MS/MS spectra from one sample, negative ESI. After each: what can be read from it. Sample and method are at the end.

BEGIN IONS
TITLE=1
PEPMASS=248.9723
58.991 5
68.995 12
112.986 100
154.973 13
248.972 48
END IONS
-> Likely inorganic or metal-containing ion. A better scan would help confirm this. Estimated probability 0.78. The spectrum may be mixed. Retention time: 10.5 min. Collision energy 40.

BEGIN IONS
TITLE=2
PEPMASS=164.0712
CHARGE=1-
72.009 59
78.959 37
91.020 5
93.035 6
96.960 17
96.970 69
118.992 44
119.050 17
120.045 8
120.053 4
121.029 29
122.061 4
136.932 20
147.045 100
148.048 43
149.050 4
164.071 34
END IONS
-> Neutral losses: NH3 to 147.045, CH3NO to 119.050. Retention time: 10.5 min. Collision energy 40.

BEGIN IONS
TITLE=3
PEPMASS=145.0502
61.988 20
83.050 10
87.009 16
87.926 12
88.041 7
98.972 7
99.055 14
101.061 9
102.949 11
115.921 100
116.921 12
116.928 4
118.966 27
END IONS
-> Tentative composition C6H9O4-. Some main peaks are unassigned, so the spectrum may be mixed. The spectrum may be mixed. Retention time: 10.5 min. Collision energy 40.

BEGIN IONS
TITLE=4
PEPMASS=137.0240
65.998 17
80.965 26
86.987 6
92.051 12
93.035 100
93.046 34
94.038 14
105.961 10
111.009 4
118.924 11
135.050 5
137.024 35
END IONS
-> Composition C7H5O3-; not identified further. The spectrum may be mixed. Retention time: 10.5 min. Collision energy 40.

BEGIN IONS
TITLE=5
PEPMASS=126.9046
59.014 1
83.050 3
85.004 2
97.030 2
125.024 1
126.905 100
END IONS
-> Unknown. Retention time: 10.5 min. Collision energy 40.

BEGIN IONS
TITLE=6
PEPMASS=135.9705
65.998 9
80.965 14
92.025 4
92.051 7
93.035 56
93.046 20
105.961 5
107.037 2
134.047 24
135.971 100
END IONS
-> Ion C2H2NO4S-, likely [M-H]- of C2H3NO4S; structure open. Retention time: 10.5 min. Collision energy 40.

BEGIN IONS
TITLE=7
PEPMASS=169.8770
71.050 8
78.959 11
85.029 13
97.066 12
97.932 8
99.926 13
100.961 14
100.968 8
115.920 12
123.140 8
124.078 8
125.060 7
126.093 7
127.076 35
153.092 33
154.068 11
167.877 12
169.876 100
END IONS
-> No confident match or formula. The spectrum may be mixed. Retention time: 10.5 min. Collision energy 40.

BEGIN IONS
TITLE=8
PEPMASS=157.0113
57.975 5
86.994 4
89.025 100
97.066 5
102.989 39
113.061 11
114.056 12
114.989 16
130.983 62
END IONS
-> No annotation. Retention time: 10.5 min. Collision energy 40.

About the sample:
Organism: Caenorhabditis elegans
Preparation in this study: Pooled samples resuspended in 120 uL water; HSS T3 UPLC, water/acetonitrile with 0.1% formic acid gradient; Q Exactive Orbitrap, positive and negative, 70-1000 m/z, data-dependent MS/MS.
Treatment: heat shock
Method: negative mode
Fraction: 4-4.5 min
This injection: fractionation: fraction 4-4.5 min
Project: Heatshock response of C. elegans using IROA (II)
